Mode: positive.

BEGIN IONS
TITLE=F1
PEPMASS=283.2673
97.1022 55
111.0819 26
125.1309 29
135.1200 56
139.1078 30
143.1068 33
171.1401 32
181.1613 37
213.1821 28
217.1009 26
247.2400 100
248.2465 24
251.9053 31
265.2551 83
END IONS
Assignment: Neutral losses: H2O to 265.2551. Low-mass fragments fit 171.1401 C10H19O2+, 97.1022 C7H13+. Elutes at 465 s.

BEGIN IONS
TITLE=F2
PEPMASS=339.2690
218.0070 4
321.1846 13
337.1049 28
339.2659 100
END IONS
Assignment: Ion formula probably C22H36NaO+. Another ion of the same compound would help confirm this. Elutes at 494 s.

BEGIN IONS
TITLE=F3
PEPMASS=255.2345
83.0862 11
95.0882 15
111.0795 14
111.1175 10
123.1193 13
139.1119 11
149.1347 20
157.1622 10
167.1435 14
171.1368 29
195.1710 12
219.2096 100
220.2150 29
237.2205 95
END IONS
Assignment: Ion formula probably C16H31O2+. Confidence 0.79. Elutes at 431 s.
Fragment ions: 83.0862 C6H11+ | 111.0795 C7H11O+ | 111.1175 C8H15+ | 139.1119 C9H15O+ | 167.1435 C11H19O+ (C5H12O lost) | 171.1368 C10H19O2+ (C6H12 lost) | 219.2096 C16H27+ (2 H2O lost) | 237.2205 C16H29O+ (H2O lost)
Structure candidates for C16H30O2 [M+H]+, most likely first: 0.05 5-Dodecyldihydro-2(3H)-furanone, CCCCCCCCCCCCC1CCC(=O)O1 | 0.05 5-hexadecanolide, CCCCCCCCCCCC1CCCC(=O)O1 | 0.90 not listed

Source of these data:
Organism: Homo sapiens
Acquired on: maXis
Study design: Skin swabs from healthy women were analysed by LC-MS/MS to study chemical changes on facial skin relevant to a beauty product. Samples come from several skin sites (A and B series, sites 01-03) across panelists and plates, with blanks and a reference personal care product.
Sample: extract: ethanol-water 1:1; method: C18 reverse phase, ESI positive, maXis; clinical group: healthy; material: facial skin swab
Data set: Shiseido skin samples
Accession: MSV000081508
